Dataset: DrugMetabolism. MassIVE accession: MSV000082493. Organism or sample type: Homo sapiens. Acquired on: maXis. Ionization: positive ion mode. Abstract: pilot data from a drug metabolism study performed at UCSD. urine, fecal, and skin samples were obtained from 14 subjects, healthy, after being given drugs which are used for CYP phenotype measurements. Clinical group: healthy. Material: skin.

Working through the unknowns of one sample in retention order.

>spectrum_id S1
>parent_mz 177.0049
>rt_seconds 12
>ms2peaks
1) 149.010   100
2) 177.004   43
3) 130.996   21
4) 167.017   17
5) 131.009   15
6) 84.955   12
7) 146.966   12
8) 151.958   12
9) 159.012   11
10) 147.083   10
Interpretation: Neutral losses: CO to 149.010.

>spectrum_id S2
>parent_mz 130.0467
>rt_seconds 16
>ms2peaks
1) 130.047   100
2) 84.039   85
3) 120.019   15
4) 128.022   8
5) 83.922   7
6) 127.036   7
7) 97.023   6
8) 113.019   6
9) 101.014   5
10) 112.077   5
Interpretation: Composition C3H9NNaO3+; not identified further. This scan alone may not settle the call.

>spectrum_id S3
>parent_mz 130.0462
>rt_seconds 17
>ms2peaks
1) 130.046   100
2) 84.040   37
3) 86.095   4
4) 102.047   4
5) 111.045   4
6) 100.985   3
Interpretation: Composition C3H9NNaO3+; not identified further. This scan alone may not settle the call.
Assigned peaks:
130.046 C3H9NNaO3+ (precursor)
84.040 C2H7NNaO+ (loss of CH2O2)
